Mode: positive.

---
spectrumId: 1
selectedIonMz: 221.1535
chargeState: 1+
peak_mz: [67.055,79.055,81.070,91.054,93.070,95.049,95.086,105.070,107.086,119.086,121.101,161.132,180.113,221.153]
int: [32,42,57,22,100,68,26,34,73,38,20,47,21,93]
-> Fragments with one fitting formula: 161.132 C12H17+, 121.101 C9H13+, 119.086 C9H11+, 107.086 C8H11+, 105.070 C8H9+, 95.086 C7H11+, 95.049 C6H7O+, 93.070 C7H9+, 91.054 C7H7+, 81.070 C6H9+, 79.055 C6H7+, 67.055 C5H7+. Retention time: 4.2 min.

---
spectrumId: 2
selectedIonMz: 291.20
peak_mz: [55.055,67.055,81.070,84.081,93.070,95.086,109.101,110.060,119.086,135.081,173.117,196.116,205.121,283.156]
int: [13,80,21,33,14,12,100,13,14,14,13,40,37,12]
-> Fragments with one fitting formula: 173.117 C9H17O3+, 84.081 C5H10N+, 81.070 C6H9+, 67.055 C5H7+, 55.055 C4H7+. Retention time: 4.4 min.

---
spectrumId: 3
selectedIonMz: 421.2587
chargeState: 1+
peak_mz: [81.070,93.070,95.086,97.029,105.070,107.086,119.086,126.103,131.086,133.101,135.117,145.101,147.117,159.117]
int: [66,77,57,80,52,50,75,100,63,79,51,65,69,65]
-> Fragments with one fitting formula: 159.117 C12H15+, 147.117 C11H15+, 145.101 C11H13+, 135.117 C10H15+, 133.101 C10H13+, 131.086 C10H11+, 119.086 C9H11+, 107.086 C8H11+, 105.070 C8H9+, 97.029 C5H5O2+, 95.086 C7H11+, 93.070 C7H9+, 81.070 C6H9+. Retention time: 4.4 min.

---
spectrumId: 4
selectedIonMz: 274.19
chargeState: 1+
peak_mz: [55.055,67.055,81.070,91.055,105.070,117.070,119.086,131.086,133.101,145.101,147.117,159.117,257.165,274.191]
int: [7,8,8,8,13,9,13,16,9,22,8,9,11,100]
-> Fragments with one fitting formula: 159.117 C12H15+, 147.117 C11H15+, 145.101 C11H13+, 133.101 C10H13+, 131.086 C10H11+, 119.086 C9H11+, 117.070 C9H9+, 105.070 C8H9+, 91.055 C7H7+, 81.070 C6H9+, 67.055 C5H7+, 55.055 C4H7+. Retention time: 4.0 min.

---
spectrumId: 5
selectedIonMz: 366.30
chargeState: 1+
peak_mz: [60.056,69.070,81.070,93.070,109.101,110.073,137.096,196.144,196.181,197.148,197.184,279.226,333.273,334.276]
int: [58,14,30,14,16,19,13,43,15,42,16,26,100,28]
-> Fragments with one fitting formula: 109.101 C8H13+, 93.070 C7H9+, 81.070 C6H9+, 69.070 C5H9+. Retention time: 4.4 min.

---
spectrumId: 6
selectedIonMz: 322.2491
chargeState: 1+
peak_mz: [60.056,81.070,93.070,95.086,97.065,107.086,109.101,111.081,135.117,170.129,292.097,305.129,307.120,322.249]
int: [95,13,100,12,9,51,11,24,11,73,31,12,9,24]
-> Fragments with one fitting formula: 170.129 C8H16N3O+, 135.117 C10H15+, 111.081 C7H11O+, 109.101 C8H13+, 107.086 C8H11+, 97.065 C6H9O+, 95.086 C7H11+, 93.070 C7H9+, 81.070 C6H9+. Retention time: 4.3 min.

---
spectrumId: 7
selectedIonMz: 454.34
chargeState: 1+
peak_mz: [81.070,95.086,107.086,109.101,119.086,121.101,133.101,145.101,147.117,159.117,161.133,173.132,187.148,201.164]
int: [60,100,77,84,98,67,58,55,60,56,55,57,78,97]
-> Fragments with one fitting formula: 173.132 C13H17+, 161.133 C12H17+, 159.117 C12H15+, 147.117 C11H15+, 145.101 C11H13+, 133.101 C10H13+, 121.101 C9H13+, 119.086 C9H11+, 109.101 C8H13+, 107.086 C8H11+, 95.086 C7H11+, 81.070 C6H9+. Retention time: 4.4 min.

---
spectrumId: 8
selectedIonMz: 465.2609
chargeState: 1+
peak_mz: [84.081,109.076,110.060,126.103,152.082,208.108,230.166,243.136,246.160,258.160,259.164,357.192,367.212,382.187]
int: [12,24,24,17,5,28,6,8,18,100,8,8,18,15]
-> Fragments with one fitting formula: 152.082 C7H10N3O+, 110.060 C6H8NO+, 109.076 C6H9N2+, 84.081 C5H10N+. Retention time: 4.1 min.

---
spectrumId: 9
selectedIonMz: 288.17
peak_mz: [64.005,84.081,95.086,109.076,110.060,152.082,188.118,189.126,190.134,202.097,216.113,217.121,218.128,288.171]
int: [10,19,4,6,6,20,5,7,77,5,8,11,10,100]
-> Fragments with one fitting formula: 152.082 C7H10N3O+, 110.060 C6H8NO+, 109.076 C6H9N2+, 95.086 C7H11+, 84.081 C5H10N+. Retention time: 4.0 min.

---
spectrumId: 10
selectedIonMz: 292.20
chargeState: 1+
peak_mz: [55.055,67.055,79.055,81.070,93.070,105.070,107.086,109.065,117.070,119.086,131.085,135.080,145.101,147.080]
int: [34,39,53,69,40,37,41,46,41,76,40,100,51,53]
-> The ion is C18H27O3+. What was isolated is the M+1 isotope of that ion. Estimated probability 0.95. Retention time: 4.0 min.

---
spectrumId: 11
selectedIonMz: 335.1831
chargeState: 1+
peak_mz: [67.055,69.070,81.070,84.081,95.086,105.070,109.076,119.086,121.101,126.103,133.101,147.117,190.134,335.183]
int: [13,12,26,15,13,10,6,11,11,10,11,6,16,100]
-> Fragments with one fitting formula: 147.117 C11H15+, 133.101 C10H13+, 121.101 C9H13+, 119.086 C9H11+, 109.076 C6H9N2+, 105.070 C8H9+, 95.086 C7H11+, 84.081 C5H10N+, 81.070 C6H9+, 69.070 C5H9+, 67.055 C5H7+. Retention time: 4.2 min.

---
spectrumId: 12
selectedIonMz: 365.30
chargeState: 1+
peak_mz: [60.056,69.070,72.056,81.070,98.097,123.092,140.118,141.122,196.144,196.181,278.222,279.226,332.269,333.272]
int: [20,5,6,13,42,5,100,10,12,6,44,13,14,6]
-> Fragments with one fitting formula: 140.118 C7H14N3+, 123.092 C7H11N2+, 98.097 C6H12N+, 81.070 C6H9+, 69.070 C5H9+. Retention time: 4.4 min.

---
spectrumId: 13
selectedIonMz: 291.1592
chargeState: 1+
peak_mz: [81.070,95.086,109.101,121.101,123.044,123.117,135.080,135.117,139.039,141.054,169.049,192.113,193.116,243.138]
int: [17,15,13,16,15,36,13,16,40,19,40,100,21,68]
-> Fragments with one fitting formula: 135.117 C10H15+, 123.117 C9H15+, 123.044 C7H7O2+, 121.101 C9H13+, 109.101 C8H13+, 95.086 C7H11+, 81.070 C6H9+. Retention time: 4.2 min.

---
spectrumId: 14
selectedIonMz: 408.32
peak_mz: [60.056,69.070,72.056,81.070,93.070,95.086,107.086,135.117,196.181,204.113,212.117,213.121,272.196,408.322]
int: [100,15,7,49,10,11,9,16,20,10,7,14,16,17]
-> Fragments with one fitting formula: 135.117 C10H15+, 107.086 C8H11+, 95.086 C7H11+, 93.070 C7H9+, 81.070 C6H9+, 69.070 C5H9+. Retention time: 4.2 min.

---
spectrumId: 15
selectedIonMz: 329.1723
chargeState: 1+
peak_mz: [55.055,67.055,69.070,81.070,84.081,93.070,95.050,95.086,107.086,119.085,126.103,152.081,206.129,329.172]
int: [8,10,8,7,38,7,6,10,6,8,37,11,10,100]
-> Fragments with one fitting formula: 119.085 C9H11+, 107.086 C8H11+, 95.086 C7H11+, 95.050 C6H7O+, 93.070 C7H9+, 84.081 C5H10N+, 81.070 C6H9+, 69.070 C5H9+, 67.055 C5H7+, 55.055 C4H7+. Retention time: 4.3 min.

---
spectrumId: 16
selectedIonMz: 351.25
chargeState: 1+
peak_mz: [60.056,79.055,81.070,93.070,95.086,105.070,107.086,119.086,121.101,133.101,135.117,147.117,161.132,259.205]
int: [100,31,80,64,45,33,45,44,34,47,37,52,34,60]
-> Fragments with one fitting formula: 147.117 C11H15+, 135.117 C10H15+, 133.101 C10H13+, 121.101 C9H13+, 119.086 C9H11+, 107.086 C8H11+, 105.070 C8H9+, 95.086 C7H11+, 93.070 C7H9+, 81.070 C6H9+, 79.055 C6H7+. Retention time: 4.3 min.

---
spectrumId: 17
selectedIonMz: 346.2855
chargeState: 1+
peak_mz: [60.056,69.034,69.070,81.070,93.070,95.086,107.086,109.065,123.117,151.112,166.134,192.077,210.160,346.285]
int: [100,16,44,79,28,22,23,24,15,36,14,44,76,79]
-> Fragments with one fitting formula: 166.134 C9H16N3+, 123.117 C9H15+, 109.065 C7H9O+, 107.086 C8H11+, 95.086 C7H11+, 93.070 C7H9+, 81.070 C6H9+, 69.070 C5H9+, 69.034 C4H5O+. Retention time: 4.4 min.

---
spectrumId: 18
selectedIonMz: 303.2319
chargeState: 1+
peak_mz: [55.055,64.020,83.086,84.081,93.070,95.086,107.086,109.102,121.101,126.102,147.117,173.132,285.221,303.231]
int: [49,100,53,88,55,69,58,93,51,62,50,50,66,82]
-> Fragments with one fitting formula: 173.132 C13H17+, 147.117 C11H15+, 121.101 C9H13+, 109.102 C8H13+, 107.086 C8H11+, 95.086 C7H11+, 93.070 C7H9+, 84.081 C5H10N+, 83.086 C6H11+, 55.055 C4H7+. Retention time: 4.0 min.

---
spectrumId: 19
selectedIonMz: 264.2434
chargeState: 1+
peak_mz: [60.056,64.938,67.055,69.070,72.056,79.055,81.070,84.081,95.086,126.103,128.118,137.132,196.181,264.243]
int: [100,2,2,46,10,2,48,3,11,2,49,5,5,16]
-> Fragments with one fitting formula: 128.118 C6H14N3+, 95.086 C7H11+, 81.070 C6H9+, 69.070 C5H9+. Retention time: 4.3 min.

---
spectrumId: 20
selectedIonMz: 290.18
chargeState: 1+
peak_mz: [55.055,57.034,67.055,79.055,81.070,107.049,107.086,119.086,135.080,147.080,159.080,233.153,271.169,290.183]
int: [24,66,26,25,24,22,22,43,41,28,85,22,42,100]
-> Fragments with one fitting formula: 81.070 C6H9+, 79.055 C6H7+, 67.055 C5H7+, 57.034 C3H5O+, 55.055 C4H7+. Retention time: 4.3 min.

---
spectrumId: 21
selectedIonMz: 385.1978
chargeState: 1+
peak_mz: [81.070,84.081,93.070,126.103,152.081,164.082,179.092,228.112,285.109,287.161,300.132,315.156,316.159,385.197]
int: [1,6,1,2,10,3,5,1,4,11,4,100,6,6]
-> Fragments with one fitting formula: 152.081 C7H10N3O+, 84.081 C5H10N+. Retention time: 4.1 min.

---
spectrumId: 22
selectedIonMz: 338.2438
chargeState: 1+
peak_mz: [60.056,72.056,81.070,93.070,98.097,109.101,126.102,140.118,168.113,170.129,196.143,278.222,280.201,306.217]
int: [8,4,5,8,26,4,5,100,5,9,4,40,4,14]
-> Fragments with one fitting formula: 170.129 C8H16N3O+, 140.118 C7H14N3+, 98.097 C6H12N+, 93.070 C7H9+, 81.070 C6H9+. Retention time: 4.4 min.

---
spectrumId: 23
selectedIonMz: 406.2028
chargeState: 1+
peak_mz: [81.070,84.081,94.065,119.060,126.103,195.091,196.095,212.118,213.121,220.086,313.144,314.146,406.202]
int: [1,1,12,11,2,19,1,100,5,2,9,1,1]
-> Fragments with one fitting formula: 119.060 C7H7N2+, 94.065 C6H8N+. Retention time: 4.2 min.

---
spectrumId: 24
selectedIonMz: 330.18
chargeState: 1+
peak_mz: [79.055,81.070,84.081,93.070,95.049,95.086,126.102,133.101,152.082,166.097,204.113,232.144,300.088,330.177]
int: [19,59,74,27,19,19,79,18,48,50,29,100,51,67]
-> Fragments with one fitting formula: 166.097 C8H12N3O+, 152.082 C7H10N3O+, 95.086 C7H11+, 95.049 C6H7O+, 93.070 C7H9+, 84.081 C5H10N+, 81.070 C6H9+, 79.055 C6H7+. Retention time: 4.3 min.

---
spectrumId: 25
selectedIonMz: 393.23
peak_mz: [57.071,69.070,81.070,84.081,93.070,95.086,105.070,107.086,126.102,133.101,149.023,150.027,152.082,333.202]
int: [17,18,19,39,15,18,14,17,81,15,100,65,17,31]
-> Fragments with one fitting formula: 152.082 C7H10N3O+, 133.101 C10H13+, 107.086 C8H11+, 105.070 C8H9+, 95.086 C7H11+, 93.070 C7H9+, 84.081 C5H10N+, 81.070 C6H9+, 69.070 C5H9+, 57.071 C4H9+. Retention time: 4.4 min.

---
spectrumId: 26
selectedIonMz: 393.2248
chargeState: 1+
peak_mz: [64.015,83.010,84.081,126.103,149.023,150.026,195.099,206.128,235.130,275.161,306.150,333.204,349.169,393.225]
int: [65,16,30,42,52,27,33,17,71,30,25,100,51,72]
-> Fragments with one fitting formula: 84.081 C5H10N+. Retention time: 4.2 min.

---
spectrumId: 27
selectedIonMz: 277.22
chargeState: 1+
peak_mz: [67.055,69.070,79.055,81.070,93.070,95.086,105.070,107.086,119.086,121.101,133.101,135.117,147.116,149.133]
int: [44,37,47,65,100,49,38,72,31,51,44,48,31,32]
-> Fragments with one fitting formula: 69.070 C5H9+, 67.055 C5H7+. Retention time: 4.2 min.

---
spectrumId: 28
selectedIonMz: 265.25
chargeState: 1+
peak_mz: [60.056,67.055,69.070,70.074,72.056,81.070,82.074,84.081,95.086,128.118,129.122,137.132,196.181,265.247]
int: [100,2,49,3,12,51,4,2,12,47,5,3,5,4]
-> Unknown. Retention time: 4.3 min.

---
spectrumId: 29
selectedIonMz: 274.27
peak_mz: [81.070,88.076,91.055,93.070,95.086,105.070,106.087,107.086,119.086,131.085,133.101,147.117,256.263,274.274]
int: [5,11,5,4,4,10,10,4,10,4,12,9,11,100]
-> Not annotated. Retention time: 4.3 min.

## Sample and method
Organism or sample type: Euphorbiaceae
Acquired on: Q-Exactive Plus
Preparation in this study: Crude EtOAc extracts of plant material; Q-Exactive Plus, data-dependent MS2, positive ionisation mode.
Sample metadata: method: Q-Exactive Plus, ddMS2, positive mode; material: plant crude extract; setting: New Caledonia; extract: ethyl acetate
Project: New Caledonian Euphorbiaceae part1
